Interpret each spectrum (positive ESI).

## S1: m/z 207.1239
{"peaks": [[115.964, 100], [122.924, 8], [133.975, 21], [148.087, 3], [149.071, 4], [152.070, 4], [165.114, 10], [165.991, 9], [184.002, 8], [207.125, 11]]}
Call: Composition C10H15N4O+; not identified further. This ion alone may not settle the call. Much of the strong signal is not assigned to this ion. Retention time: 249 s.

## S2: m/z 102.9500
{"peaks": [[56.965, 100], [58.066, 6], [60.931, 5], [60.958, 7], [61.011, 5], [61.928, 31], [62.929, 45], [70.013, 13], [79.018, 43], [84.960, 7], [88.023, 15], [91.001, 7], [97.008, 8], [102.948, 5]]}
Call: Reads as inorganic or metal-containing ion. (p = 0.80). Retention time: 134 s.

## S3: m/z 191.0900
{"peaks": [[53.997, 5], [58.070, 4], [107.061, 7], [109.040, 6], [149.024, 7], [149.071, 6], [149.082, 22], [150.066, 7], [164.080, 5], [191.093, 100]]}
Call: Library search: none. Formula: undetermined. Precursor loses HCN to 164.080. By mass alone: 109.040 C5H5N2O+, 107.061 C6H7N2+. Retention time: 659 s.

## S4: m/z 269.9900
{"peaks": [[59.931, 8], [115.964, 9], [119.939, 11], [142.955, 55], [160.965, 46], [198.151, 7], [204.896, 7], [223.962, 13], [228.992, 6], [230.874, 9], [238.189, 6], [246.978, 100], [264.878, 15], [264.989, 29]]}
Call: Reads as inorganic or metal-containing ion. (p = 0.80). Retention time: 838 s.

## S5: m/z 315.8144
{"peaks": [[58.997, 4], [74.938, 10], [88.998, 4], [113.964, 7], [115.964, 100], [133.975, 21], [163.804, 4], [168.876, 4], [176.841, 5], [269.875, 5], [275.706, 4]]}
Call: Reads as inorganic or metal-containing ion. (p = 0.80). Retention time: 143 s.

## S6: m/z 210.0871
{"peaks": [[51.989, 4], [117.960, 42], [118.960, 6], [119.956, 7], [128.951, 9], [146.961, 7], [150.066, 36, "C7H8N3O+"], [152.083, 7, "C7H10N3O+"], [168.077, 100, "C7H10N3O2+"]]}
Call: Ion C9H12N3O3+, likely [M+H]+ of C9H11N3O3; structure open. (p = 0.73). Retention time: 180 s.

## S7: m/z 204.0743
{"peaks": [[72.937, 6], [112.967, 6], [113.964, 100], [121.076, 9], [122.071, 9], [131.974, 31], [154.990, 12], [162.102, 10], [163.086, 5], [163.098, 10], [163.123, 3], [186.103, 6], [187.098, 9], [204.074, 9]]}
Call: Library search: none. Formula: undetermined. By mass alone: 121.076 C7H9N2+. Retention time: 345 s.

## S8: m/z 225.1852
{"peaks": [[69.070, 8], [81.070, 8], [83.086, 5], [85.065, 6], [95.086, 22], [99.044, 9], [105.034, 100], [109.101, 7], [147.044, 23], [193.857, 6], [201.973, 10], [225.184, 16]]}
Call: Ion formula probably C14H25O2+. Retention time: 154 s.

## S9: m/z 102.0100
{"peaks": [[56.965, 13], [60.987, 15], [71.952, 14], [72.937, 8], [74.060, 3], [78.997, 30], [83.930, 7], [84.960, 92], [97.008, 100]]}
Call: Reads as calcium adduct ion (CaCH6N2O+). (p = 0.52). Retention time: 915 s.

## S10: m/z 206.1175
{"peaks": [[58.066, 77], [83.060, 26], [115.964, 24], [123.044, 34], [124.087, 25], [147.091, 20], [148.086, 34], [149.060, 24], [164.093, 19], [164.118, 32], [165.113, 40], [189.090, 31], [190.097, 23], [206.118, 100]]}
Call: Ion formula probably C12H16NO2+. The call may need more than this one scan. Retention time: 828 s.

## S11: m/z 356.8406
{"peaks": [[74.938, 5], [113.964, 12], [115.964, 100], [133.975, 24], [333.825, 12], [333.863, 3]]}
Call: Reads as inorganic or metal-containing ion. (p = 0.80). Retention time: 617 s.

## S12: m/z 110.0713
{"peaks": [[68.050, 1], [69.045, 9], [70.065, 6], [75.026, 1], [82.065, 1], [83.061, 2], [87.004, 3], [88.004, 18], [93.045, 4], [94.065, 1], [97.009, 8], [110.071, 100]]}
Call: Composition C5H8N3+; not identified further. Retention time: 772 s.

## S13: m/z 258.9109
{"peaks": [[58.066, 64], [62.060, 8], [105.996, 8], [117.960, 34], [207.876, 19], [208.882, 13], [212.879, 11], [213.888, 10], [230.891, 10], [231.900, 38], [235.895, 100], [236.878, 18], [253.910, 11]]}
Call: Reads as inorganic or metal-containing ion. (p = 0.80). Retention time: 143 s.

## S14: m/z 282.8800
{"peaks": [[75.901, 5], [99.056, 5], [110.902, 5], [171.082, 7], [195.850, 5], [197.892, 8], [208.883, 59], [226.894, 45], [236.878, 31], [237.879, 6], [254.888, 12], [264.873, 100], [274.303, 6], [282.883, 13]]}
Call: Reads as inorganic or metal-containing ion. (p = 0.80). Retention time: 423 s.

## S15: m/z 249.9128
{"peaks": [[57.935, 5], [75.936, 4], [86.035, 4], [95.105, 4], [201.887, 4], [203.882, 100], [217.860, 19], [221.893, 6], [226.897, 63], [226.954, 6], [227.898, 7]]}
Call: Reads as inorganic or metal-containing ion. (p = 0.80). Retention time: 614 s.

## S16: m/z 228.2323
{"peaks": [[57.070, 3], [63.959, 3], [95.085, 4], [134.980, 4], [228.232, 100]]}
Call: Composition C14H30NO+; not identified further. Retention time: 639 s.

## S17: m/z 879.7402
{"peaks": [[55.055, 28, "C4H7+"], [57.070, 34, "C4H9+"], [67.054, 67, "C5H7+"], [69.070, 71, "C5H9+"], [81.070, 100, "C6H9+"], [83.086, 45, "C6H11+"], [95.085, 96, "C7H11+"], [97.101, 42, "C7H13+"], [107.085, 33, "C8H11+"], [109.101, 50, "C8H13+"], [111.117, 17, "C8H15+"], [121.101, 40, "C9H13+"], [135.117, 43, "C10H15+"], [597.485, 17]]}
Call: Ion C55H100NaO6+, likely [M+Na]+ of C55H100O6; structure open. Likely class: Glycerolipids. (p = 0.88). Retention time: 793 s.

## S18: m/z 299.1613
{"peaks": [[55.055, 16, "C4H7+"], [57.070, 100, "C4H9+"], [71.967, 14], [74.931, 14], [81.070, 19, "C6H9+"], [83.086, 27, "C6H11+"], [101.882, 14], [119.897, 16], [158.190, 21], [167.914, 16], [186.222, 17], [199.072, 26, "C6H16O5P+"], [235.896, 30], [282.278, 31]]}
Call: [M+H]+ of C12H27O6P, probably Bis(2-butoxyethyl) hydrogen phosphate, CCCCOCCOP(=O)(O)OCCOCCCC. (p = 0.77). Retention time: 635 s.
Ranked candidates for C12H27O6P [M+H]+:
  Bis(2-butoxyethyl) hydrogen phosphate, CCCCOCCOP(=O)(O)OCCOCCCC 0.77
  other 0.23

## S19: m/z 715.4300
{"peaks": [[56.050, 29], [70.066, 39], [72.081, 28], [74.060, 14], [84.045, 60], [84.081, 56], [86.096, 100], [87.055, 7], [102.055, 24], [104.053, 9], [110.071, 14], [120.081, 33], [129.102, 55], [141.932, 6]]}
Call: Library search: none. Formula: undetermined. By mass alone: 120.081 C8H10N+, 102.055 C4H8NO2+, 87.055 C3H7N2O+, 86.096 C5H12N+, 84.081 C5H10N+, 84.045 C4H6NO+, 74.060 C3H8NO+, 72.081 C4H10N+, 70.066 C4H8N+, 56.050 C3H6N+. Retention time: 603 s.

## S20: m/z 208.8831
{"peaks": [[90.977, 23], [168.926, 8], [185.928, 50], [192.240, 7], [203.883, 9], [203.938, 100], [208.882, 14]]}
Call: Reads as inorganic or metal-containing ion. (p = 0.80). Retention time: 411 s.

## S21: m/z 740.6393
{"peaks": [[57.070, 28, "C4H9+"], [59.050, 7, "C3H7O+"], [67.055, 54, "C5H7+"], [71.086, 25, "C5H11+"], [81.070, 11, "C6H9+"], [83.086, 22, "C6H11+"], [85.101, 20, "C6H13+"], [95.085, 33, "C7H11+"], [109.101, 88, "C8H13+"], [155.107, 11, "C9H15O2+"], [173.117, 8, "C9H17O3+"], [467.373, 100, "C28H51O5+"], [468.374, 9], [551.502, 23, "C35H67O4+"]]}
Call: Ion formula probably C44H86NO7+. Retention time: 221 s.

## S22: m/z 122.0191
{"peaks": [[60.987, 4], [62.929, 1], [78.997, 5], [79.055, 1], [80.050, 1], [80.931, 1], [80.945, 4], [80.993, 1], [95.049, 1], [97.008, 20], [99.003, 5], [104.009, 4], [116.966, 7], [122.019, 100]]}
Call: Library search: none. Formula: undetermined. Precursor loses H2O to 104.009. Retention time: 502 s.

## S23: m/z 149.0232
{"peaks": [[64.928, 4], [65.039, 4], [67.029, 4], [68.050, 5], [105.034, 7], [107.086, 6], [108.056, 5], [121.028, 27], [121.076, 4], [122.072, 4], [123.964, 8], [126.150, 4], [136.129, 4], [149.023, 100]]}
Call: Composition C8H5O3+; not identified further. Retention time: 666 s.

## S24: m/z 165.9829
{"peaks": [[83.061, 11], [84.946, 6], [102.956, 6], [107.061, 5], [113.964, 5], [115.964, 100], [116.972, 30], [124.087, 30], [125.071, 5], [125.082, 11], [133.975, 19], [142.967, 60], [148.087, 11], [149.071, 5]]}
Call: Reads as inorganic or metal-containing ion. (p = 0.80). Retention time: 634 s.

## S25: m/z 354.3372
{"peaks": [[57.070, 22, "C4H9+"], [69.070, 31, "C5H9+"], [71.086, 33, "C5H11+"], [73.047, 59], [81.070, 39, "C6H9+"], [83.086, 37, "C6H11+"], [91.057, 100], [95.086, 27, "C7H11+"], [97.101, 32, "C7H13+"], [109.101, 12, "C8H13+"], [111.117, 11, "C8H15+"], [121.101, 9, "C9H13+"], [285.010, 67], [319.297, 9]]}
Call: Ion formula probably C22H44NO2+. A better scan would help confirm this. (p = 0.80). Retention time: 644 s.

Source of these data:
Mass spectrometer: Q Exactive
Sample: run type: blank
Data set: ABX 3D Mouse Plates 22-28
